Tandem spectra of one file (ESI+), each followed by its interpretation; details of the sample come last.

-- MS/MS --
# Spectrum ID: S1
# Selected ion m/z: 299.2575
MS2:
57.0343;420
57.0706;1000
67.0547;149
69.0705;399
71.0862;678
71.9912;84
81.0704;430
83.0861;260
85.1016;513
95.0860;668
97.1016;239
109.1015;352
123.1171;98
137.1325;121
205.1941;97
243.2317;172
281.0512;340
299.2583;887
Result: Probably MG 15:0, C18H36O4, as [M+H-H2O]+. Retention 1112 s.
Peak formulas, by exact mass: m/z 57.0343 C3H5O+; m/z 57.0706 C4H9+; m/z 67.0547 C5H7+; m/z 69.0705 C5H9+; m/z 71.0862 C5H11+; m/z 81.0704 C6H9+; m/z 83.0861 C6H11+; m/z 85.1016 C6H13+; m/z 95.0860 C7H11+; m/z 97.1016 C7H13+; m/z 109.1015 C8H13+ (loss of C10H22O3); m/z 123.1171 C9H15+ (loss of C9H20O3); m/z 137.1325 C10H17+ (loss of C8H18O3); m/z 243.2317 C15H31O2+ (loss of C3H4O); m/z 299.2583 C18H35O3+ (precursor)

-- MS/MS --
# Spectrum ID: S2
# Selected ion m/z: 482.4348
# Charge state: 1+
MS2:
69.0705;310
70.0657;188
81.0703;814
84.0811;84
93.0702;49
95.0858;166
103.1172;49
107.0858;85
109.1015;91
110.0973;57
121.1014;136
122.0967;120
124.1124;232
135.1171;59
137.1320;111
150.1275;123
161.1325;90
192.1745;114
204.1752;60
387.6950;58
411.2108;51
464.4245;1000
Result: Tentative composition C33H56NO+. Retention 1143 s.
Peak formulas, by exact mass: m/z 69.0705 C5H9+; m/z 70.0657 C4H8N+; m/z 81.0703 C6H9+; m/z 84.0811 C5H10N+; m/z 93.0702 C7H9+; m/z 95.0858 C7H11+; m/z 107.0858 C8H11+; m/z 109.1015 C8H13+; m/z 110.0973 C7H12N+; m/z 121.1014 C9H13+; m/z 122.0967 C8H12N+; m/z 124.1124 C8H14N+; m/z 135.1171 C10H15+; m/z 137.1320 C10H17+; m/z 150.1275 C10H16N+; m/z 161.1325 C12H17+; m/z 192.1745 C13H22N+; m/z 204.1752 C14H22N+

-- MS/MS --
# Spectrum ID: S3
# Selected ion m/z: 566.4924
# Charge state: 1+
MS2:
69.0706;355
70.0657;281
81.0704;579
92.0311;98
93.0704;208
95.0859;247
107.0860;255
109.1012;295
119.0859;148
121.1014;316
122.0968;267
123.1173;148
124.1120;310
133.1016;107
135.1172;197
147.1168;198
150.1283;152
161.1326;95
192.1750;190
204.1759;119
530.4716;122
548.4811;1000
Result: Tentative composition C38H64NO2+. Retention 1135 s.
Peak formulas, by exact mass: m/z 69.0706 C5H9+; m/z 70.0657 C4H8N+; m/z 81.0704 C6H9+; m/z 93.0704 C7H9+; m/z 95.0859 C7H11+; m/z 107.0860 C8H11+; m/z 109.1012 C8H13+; m/z 119.0859 C9H11+; m/z 121.1014 C9H13+; m/z 122.0968 C8H12N+; m/z 123.1173 C9H15+; m/z 124.1120 C8H14N+; m/z 133.1016 C10H13+; m/z 135.1172 C10H15+; m/z 147.1168 C11H15+; m/z 150.1283 C10H16N+; m/z 161.1326 C12H17+; m/z 192.1750 C13H22N+; m/z 204.1759 C14H22N+

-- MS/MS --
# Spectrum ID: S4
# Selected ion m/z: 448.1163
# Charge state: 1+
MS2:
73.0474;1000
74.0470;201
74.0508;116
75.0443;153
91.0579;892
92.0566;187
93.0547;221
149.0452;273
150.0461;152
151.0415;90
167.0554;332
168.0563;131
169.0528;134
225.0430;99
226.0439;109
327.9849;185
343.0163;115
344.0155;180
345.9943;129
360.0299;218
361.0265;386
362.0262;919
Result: Reads as metal adduct ion. Retention 1128 s.

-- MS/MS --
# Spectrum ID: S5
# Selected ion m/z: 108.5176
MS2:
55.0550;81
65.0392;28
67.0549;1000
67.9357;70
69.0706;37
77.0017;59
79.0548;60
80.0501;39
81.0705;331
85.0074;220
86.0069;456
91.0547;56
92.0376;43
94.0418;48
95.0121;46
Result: Formula: undetermined. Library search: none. Retention 1136 s.

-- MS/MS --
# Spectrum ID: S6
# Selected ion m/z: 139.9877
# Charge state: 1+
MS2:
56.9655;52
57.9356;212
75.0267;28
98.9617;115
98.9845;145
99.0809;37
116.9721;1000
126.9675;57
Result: Reads as inorganic or metal-containing ion. Retention 1138 s.

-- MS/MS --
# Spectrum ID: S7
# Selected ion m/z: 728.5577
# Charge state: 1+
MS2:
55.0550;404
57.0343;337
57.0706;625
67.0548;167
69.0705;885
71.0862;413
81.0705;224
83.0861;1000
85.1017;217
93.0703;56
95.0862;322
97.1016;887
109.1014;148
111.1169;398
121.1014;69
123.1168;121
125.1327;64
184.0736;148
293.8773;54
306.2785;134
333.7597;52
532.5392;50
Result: Tentative composition C41H79NO7P+. Retention 1148 s.
Peak formulas, by exact mass: m/z 55.0550 C4H7+; m/z 57.0343 C3H5O+; m/z 57.0706 C4H9+; m/z 67.0548 C5H7+; m/z 69.0705 C5H9+; m/z 71.0862 C5H11+; m/z 81.0705 C6H9+; m/z 83.0861 C6H11+; m/z 85.1017 C6H13+; m/z 93.0703 C7H9+; m/z 95.0862 C7H11+; m/z 97.1016 C7H13+; m/z 109.1014 C8H13+; m/z 111.1169 C8H15+; m/z 121.1014 C9H13+; m/z 123.1168 C9H15+; m/z 125.1327 C9H17+; m/z 184.0736 C5H15NO4P+

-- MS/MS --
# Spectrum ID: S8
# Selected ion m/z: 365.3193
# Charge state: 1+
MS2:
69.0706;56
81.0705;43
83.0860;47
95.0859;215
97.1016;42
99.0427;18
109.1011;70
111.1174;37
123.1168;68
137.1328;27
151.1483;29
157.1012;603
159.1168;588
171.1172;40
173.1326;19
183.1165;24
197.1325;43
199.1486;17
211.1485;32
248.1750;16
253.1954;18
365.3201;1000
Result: Tentative composition C27H41+. Retention 1152 s.
Peak formulas, by exact mass: m/z 69.0706 C5H9+; m/z 81.0705 C6H9+; m/z 83.0860 C6H11+; m/z 95.0859 C7H11+; m/z 97.1016 C7H13+; m/z 109.1011 C8H13+; m/z 111.1174 C8H15+; m/z 123.1168 C9H15+; m/z 137.1328 C10H17+; m/z 151.1483 C11H19+; m/z 157.1012 C12H13+; m/z 159.1168 C12H15+; m/z 171.1172 C13H15+ (loss of C14H26); m/z 183.1165 C14H15+ (loss of C13H26); m/z 197.1325 C15H17+ (loss of C12H24); m/z 211.1485 C16H19+ (loss of C11H22); m/z 365.3201 C27H41+ (precursor)

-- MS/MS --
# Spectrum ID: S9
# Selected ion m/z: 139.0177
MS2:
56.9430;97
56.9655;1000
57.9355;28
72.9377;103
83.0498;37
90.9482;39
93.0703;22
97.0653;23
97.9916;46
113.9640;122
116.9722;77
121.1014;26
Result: Reads as inorganic or metal-containing ion. Retention 1117 s.

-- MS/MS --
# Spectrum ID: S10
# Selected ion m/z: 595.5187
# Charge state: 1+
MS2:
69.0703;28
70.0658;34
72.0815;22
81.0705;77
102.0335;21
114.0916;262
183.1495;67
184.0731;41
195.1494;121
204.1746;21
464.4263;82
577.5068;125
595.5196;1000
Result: Fragments with one fitting formula: 114.0916 C6H12NO+, 81.0705 C6H9+, 72.0815 C4H10N+, 70.0658 C4H8N+, 69.0703 C5H9+. Formula: undetermined. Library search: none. Retention 1131 s.

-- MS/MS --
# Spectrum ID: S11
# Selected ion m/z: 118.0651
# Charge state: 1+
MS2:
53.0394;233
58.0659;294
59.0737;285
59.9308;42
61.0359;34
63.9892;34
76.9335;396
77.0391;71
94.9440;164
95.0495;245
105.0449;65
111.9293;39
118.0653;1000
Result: Ion formula C8H8N+; adduct and structure open. Retention 1132 s.

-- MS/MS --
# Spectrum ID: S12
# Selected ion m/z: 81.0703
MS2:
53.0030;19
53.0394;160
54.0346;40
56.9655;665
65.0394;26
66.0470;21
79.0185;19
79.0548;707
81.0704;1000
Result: Mass differences fit C2H4 to 53.0394. Fragments with one fitting formula: 79.0548 C6H7+. Formula: undetermined. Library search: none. Retention 1112 s.

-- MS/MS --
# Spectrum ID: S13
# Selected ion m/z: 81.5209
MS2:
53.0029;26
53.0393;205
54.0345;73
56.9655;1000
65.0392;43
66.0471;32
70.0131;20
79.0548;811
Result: Formula: undetermined. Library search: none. Retention 1141 s.

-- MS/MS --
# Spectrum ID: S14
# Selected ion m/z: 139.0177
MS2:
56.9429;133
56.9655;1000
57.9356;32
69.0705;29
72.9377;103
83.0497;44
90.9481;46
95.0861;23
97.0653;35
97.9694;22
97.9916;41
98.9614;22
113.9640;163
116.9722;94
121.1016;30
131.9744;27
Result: Reads as inorganic or metal-containing ion. Retention 1152 s.

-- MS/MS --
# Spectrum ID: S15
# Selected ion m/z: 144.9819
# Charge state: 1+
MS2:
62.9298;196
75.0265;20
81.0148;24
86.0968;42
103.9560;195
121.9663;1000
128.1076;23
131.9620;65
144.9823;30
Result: Reads as inorganic or metal-containing ion. Retention 1149 s.

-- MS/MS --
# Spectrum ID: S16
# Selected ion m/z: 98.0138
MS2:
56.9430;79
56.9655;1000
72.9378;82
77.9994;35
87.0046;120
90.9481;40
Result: Reads as inorganic or metal-containing ion. Retention 1117 s.

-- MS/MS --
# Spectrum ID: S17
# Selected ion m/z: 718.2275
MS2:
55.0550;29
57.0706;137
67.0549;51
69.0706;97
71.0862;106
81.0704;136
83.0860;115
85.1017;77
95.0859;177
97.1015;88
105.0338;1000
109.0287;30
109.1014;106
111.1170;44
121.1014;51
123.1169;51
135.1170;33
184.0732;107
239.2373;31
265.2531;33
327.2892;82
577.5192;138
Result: Ranked ion formulas (unconfirmed): C41H36NO11+, score 0.54. If right, neutral C41H35NO11, [M+H]+. If C41H36NO11+: peaks explained: 123.1169 C9H15+, 121.1014 C9H13+, 111.1170 C8H15+, 109.1014 C8H13+, 105.0338 C7H5O+, 97.1015 C7H13+, 95.0859 C7H11+, 85.1017 C6H13+, 83.0860 C6H11+, 81.0704 C6H9+, 71.0862 C5H11+, 69.0706 C5H9+, 67.0549 C5H7+, 57.0706 C4H9+. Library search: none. Retention 1147 s.

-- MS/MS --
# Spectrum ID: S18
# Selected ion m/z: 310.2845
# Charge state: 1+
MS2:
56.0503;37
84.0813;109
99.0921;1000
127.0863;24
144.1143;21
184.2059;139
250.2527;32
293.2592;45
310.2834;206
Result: Tentative composition C18H36N3O+. Retention 1149 s.
Peak formulas, by exact mass: m/z 84.0813 C5H10N+; m/z 99.0921 C5H11N2+; m/z 184.2059 C12H26N+ (loss of C6H10N2O); m/z 293.2592 C18H33N2O+ (loss of NH3); m/z 310.2834 C18H36N3O+ (precursor)

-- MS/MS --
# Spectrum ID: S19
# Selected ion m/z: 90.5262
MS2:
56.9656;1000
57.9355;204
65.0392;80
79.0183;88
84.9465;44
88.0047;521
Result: Formula: undetermined. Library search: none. Retention 1125 s.

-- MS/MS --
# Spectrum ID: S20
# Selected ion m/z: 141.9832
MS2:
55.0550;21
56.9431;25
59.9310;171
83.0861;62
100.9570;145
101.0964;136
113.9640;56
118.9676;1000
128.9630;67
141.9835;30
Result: Reads as inorganic or metal-containing ion. Retention 1159 s.

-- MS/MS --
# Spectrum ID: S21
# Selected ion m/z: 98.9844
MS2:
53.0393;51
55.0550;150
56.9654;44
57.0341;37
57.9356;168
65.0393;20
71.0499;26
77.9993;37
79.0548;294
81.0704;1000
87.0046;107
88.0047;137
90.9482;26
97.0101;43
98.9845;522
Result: Tentative composition H4O4P+. Possibly formed in the source. Much of the strong signal is not assigned to this ion. Retention 1143 s.

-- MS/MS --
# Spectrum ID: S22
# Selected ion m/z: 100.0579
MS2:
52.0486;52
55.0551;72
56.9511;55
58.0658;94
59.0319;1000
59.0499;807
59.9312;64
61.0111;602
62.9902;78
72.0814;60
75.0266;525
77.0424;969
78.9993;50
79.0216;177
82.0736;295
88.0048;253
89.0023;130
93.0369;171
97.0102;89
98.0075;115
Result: Formula: undetermined. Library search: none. Retention 1155 s.

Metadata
Organism: Caenorhabditis elegans
Instrument: Q Exactive HF
Study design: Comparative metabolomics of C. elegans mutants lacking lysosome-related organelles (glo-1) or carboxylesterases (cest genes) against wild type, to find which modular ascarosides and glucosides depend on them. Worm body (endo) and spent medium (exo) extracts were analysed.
Material: spent medium (exo-metabolome)
Method: MS2 acquisition: top5
Genotype: wild type (N2)
Study: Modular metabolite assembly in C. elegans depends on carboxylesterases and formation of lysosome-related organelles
Tags: metabolomics, C. elegans, carboxylesterase, biosynthesis, Lysosome related organelles, Gut granules
